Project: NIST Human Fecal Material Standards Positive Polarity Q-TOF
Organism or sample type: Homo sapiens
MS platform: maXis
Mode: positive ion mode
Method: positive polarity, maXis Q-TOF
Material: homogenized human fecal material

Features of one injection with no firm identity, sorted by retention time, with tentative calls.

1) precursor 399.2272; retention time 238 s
strong (>30%): 168.100 [C9H14NO2+] 107.047 [C7H7O+]
medium (5-30%): 293.185 275.174 274.143 [C16H20NO3+] 200.126 [C10H18NO3+] 169.103 150.090 [C9H12NO+] 108.079 [C7H10N+]
weak (<5%): 294.187 275.146 272.127 233.162 [C14H21N2O+] 214.122 180.100 167.091 166.085 154.120 151.093 126.089 [C7H12NO+] 108.050 83.083
What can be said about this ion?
Ion C23H31N2O4+, likely [M+H]+ of C23H30N2O4; structure open. Estimated probability 0.85.

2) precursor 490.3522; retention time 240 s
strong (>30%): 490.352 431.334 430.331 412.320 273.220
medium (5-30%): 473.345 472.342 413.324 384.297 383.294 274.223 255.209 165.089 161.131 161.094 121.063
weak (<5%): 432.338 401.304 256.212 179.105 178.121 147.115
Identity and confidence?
Composition C29H48NO5+; not identified further.

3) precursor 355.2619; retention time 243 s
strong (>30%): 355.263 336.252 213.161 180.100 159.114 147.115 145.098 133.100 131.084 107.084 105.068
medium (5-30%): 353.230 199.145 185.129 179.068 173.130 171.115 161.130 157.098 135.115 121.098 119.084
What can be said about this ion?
Small ions: 171.115 C13H15+, 135.115 C10H15+, 133.100 C10H13+, 131.084 C10H11+.

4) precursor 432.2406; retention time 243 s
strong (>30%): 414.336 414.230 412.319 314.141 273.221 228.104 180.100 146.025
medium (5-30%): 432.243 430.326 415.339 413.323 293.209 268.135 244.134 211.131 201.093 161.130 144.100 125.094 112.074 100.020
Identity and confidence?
Small ions: 161.130 C12H17+.

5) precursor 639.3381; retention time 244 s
strong (>30%): 347.159 180.100 [C10H14NO2+]
medium (5-30%): 470.264 [C31H36NO3+] 348.162 305.185 181.103 168.063 [C8H10NO3+]
weak (<5%): 471.268 373.272 355.262 349.166 345.181 331.164 330.187 329.183 307.200 306.187 303.170 182.109 166.084 126.089
Best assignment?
Ion C34H47N4O8+, likely [M+H]+ of C34H46N4O8; structure open. Class: Tetrapyrroles and derivatives. Estimated probability 0.77.

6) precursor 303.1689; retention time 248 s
strong (>30%): 243.148 [C15H19N2O+]
medium (5-30%): 303.170 [precursor] 244.152 230.138 229.131 [C14H17N2O+] 228.124 226.120 [C15H16NO+] 215.152 [C14H19N2+] 215.116 [C13H15N2O+] 214.109 213.101 [C13H13N2O+] 182.116 [C10H16NO2+] 180.100 [C10H14NO2+] 166.085 [C9H12NO2+] 148.073 [C9H10NO+] 138.090 [C8H12NO+] 124.074 [C7H10NO+] 122.094 [C8H12N+] 120.079 [C8H10N+]
weak (<5%): 288.145 231.145 [C14H19N2O+] 227.117
Annotation?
Tentatively CCC1=C(C)C(=O)NC1=Cc1[nH]c(C)c(CCC(=O)O)c1C or a related isomer (C17H22N2O3, [M+H]+). Class: Tetrapyrroles and derivatives. Estimated probability 0.51.
Structure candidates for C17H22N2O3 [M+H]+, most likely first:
CCC1=C(C)C(=O)NC1=Cc1[nH]c(C)c(CCC(=O)O)c1C: 0.20
CCC1=C(CC)C(=Cc2[nH]cc(CCC(=O)O)c2C)NC1=O: 0.04
CCC1=C(C)C(=O)NC1=Cc1cc(C)c(CCCC(=O)O)[nH]1: 0.03
not listed: 0.73

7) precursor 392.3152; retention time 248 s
strong (>30%): 374.305 357.278
medium (5-30%): 375.307 358.282 275.200 [C18H27O2+] 261.184 [C17H25O2+] 247.168 [C16H23O2+] 221.152 [C14H21O2+] 215.178 [C16H23+] 201.162 [C15H21+] 175.146 [C13H19+] 163.146 [C12H19+] 161.131 [C12H17+] 149.130 [C11H17+] 147.115 [C11H15+] 135.115 [C10H15+] 133.099 [C10H13+] 121.099 [C9H13+] 119.084 [C9H11+] 109.099 [C8H13+] 107.084 [C8H11+] 95.084 [C7H11+]
Which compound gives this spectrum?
Composition C24H42NO3+; not identified further. Class: Steroids and steroid derivatives. Estimated probability 1.00.

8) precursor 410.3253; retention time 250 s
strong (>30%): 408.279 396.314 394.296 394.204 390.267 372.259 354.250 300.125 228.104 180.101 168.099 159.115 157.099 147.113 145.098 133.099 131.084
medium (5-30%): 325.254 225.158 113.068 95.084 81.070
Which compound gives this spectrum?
Tentative composition C24H44NO4+. A better scan would help confirm this.

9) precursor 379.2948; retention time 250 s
strong (>30%): 361.284 [C22H37N2O2+] 344.258 273.184 245.189 [C17H25O+] 175.074 [C11H11O2+] 163.074 [C10H11O2+] 151.074 [C9H11O2+] 147.078 [C10H11O+]
medium (5-30%): 362.287 345.262 290.210 [C18H28NO2+] 255.174 227.178 203.105 [C13H15O2+] 199.109 [C14H15O+] 185.095 [C13H13O+] 175.110 [C12H15O+] 171.116 [C13H15+] 161.094 [C11H13O+] 135.079 [C9H11O+] 129.068 [C10H9+] 81.068 [C6H9+]
What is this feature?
Ion C22H39N2O3+, likely [M+H]+ of C22H38N2O3; structure open. Estimated probability 0.77.

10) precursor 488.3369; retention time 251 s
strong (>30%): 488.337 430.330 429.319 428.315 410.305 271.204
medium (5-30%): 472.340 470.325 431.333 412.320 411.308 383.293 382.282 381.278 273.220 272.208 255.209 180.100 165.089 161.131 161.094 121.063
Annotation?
Ion C29H46NO5+, likely [M+H]+ of C29H45NO5; structure open.

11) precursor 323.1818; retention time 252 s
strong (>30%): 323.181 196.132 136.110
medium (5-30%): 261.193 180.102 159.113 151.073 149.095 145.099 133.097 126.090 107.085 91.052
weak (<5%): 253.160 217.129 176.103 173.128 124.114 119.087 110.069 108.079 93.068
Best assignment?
Small ions: 145.099 C11H13+, 107.085 C8H11+.

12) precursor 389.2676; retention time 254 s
strong (>30%): 374.305 357.277 355.260 353.247 335.234 [C24H31O+] 247.168 [C16H23O2+] 225.163 [C17H21+] 161.130 [C12H17+] 159.116 [C12H15+] 149.132 [C11H17+] 147.115 [C11H15+] 145.099 [C11H13+] 135.116 [C10H15+] 133.099 [C10H13+] 107.083 [C8H11+]
medium (5-30%): 371.258 215.178 [C16H23+] 211.144 [C16H19+] 199.147 [C15H19+] 193.120 [C12H17O2+] 119.083 [C9H11+] 105.069 [C8H9+]
Identity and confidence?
Composition C24H37O4+; not identified further. Class: Steroids and steroid derivatives. Estimated probability 1.00.
Structure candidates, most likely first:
3-alpha-7-beta-12-keto, CC(CCC(=O)O)C1CCC2C3C(O)CC4CC(O)CCC4(C)C3CC(=O)C12C as [M+H-H2O]+: 0.16
3,12-Diketocholanic acid, CC(CCC(=O)O)C1CCC2C3CCC4CC(=O)CCC4(C)C3CC(=O)C12C as [M+H]+: 0.04
CC(CCC(=O)O)C1CCC2C3C(O)C(=O)C4CC(O)CCC4(C)C3CCC12C as [M+H-H2O]+: 0.04
CC(CCC(=O)O)C1CCC2C3CCC4CC(O)CC(=O)C4(C)C3CC(O)C12C as [M+H-H2O]+: 0.04
3beta-Hydroxy-19-oxochol-5-en-24-oic Acid, CC(CCC(=O)O)C1CCC2C3CC=C4CC(O)CCC4(C=O)C3CCC12C as [M+H]+: 0.03
not listed: 0.69

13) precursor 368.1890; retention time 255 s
strong (>30%): 368.189 [precursor] 308.167 [C17H26NO2S+] 132.009 [C4H6NO2S+]
medium (5-30%): 352.250 350.231 322.182 [C18H28NO2S+] 294.241 262.160 [C16H24NS+] 192.040 161.130 [C12H17+] 146.027 145.099 [C11H13+] 133.010 131.082 119.083 [C9H11+] 117.068 [C9H9+] 116.068 [C5H10NO2+] 107.084 [C8H11+] 105.067 95.082 93.069 [C7H9+] 86.006 [C3H4NS+]
Best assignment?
Ion C19H30NO4S+, likely [M+H]+ of C19H29NO4S; structure open. Estimated probability 0.87.

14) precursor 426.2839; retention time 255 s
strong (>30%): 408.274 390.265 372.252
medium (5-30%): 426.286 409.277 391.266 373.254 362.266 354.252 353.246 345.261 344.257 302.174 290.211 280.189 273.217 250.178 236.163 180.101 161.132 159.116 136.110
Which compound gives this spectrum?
Ion C23H40NO6+, likely [M+H]+ of C23H39NO6; structure open.

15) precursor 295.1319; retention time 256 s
strong (>30%): 121.063 [C8H9O+] 107.047 [C7H7O+]
medium (5-30%): 187.073 [C12H11O2+] 173.058 [C11H9O2+] 149.057 [C9H9O2+] 147.078 [C10H11O+] 133.063 [C9H9O+] 122.065 103.052 [C8H7+] 93.069 [C7H9+]
weak (<5%): 189.088 171.077 168.101 151.108 145.062 [C10H9O+] 108.079 108.050 105.068 95.083 91.053 [C7H7+] 81.068 79.052
Which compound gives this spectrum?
Ion C19H19O3+, likely [M+H]+ of C19H18O3; structure open. Estimated probability 0.72.

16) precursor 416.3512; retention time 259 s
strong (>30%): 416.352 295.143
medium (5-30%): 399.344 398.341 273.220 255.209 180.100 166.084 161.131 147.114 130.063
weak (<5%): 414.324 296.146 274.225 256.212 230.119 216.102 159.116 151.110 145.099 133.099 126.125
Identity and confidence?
Small ions: 161.131 C12H17+, 159.116 C12H15+.

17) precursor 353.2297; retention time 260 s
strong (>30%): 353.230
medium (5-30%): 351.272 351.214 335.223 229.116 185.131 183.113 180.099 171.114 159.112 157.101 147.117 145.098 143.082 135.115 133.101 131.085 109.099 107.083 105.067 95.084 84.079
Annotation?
Small ions: 133.101 C10H13+, 131.085 C10H11+, 95.084 C7H11+, 84.079 C5H10N+.

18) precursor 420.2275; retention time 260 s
strong (>30%): 295.143
medium (5-30%): 377.280 296.146 180.100 [C10H14NO2+] 166.085 [C9H12NO2+] 130.063 [C9H8N+]
weak (<5%): 417.355 375.264 359.267 331.274 297.150 293.209 280.120 277.132 235.123 222.115 167.089 164.069 151.111 131.066 124.074 124.038
What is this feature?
Tentative composition C25H30N3O3+. Estimated probability 0.61.

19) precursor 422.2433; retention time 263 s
strong (>30%): 168.100 [C9H14NO2+] 130.063 [C9H8N+]
medium (5-30%): 295.142 293.185 180.100 [C10H14NO2+] 131.066
weak (<5%): 385.310 377.280 296.147 294.189 275.173 181.104 169.104 166.084 150.089 127.048 126.089 108.079
What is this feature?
Ion C25H32N3O3+, likely [M+H]+ of C25H31N3O3; structure open. Estimated probability 0.90.

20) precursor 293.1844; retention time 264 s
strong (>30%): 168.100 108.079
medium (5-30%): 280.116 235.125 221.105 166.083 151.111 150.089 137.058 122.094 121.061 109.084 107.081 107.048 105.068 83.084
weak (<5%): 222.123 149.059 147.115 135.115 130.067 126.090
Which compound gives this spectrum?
Candidate ion formulas, none certain: C16H25N2O3+ 0.55. The first would be C16H24N2O3 as [M+H]+. Under C16H25N2O3+: fragments: 168.100 C9H14NO2+, 166.083 C9H12NO2+, 151.111 C10H15O+, 150.089 C9H12NO+, 149.059 C9H9O2+, 147.115 C11H15+, 137.058 C8H9O2+, 135.115 C10H15+, 126.090 C7H12NO+, 108.079 C7H10N+, 107.081 C3H11N2O2+, 107.048 C7H7O+, 105.068 C8H9+, 83.084 C6H11+.

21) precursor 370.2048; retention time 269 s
strong (>30%): 355.264 310.182 [C17H28NO2S+] 132.009 [C4H6NO2S+]
medium (5-30%): 370.203 [precursor] 324.199 264.176 [C16H26NS+] 254.202 239.178 [C18H23+] 227.178 [C17H23+] 213.163 [C16H21+] 199.146 [C15H19+] 185.131 [C14H17+] 161.131 [C12H17+] 159.115 [C12H15+] 157.099 [C12H13+] 147.113 145.100 [C11H13+] 133.099 [C10H13+] 121.099 [C9H13+] 119.083 [C9H11+] 105.068 [C8H9+] 95.084 [C7H11+]
Identity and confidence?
Tentative composition C19H32NO4S+. Estimated probability 0.61.

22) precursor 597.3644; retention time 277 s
strong (>30%): 180.100 [C10H14NO2+]
medium (5-30%): 305.185 181.103
weak (<5%): 306.188 303.169 182.106 126.089 [C7H12NO+]
Annotation?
[M+H]+ of C33H48N4O6, probably Stercobilinogen, CCC1C(=O)NC(Cc2[nH]c(Cc3[nH]c(CC4NC(=O)C(C)C4CC)c(C)c3CCC(=O)O)c(CCC(=O)O)c2C)C1C. Class: Tetrapyrroles and derivatives. Estimated probability 0.72.
Structure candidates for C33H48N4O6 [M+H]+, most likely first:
Stercobilinogen, CCC1C(=O)NC(Cc2[nH]c(Cc3[nH]c(CC4NC(=O)C(C)C4CC)c(C)c3CCC(=O)O)c(CCC(=O)O)c2C)C1C: 0.72
not listed: 0.28
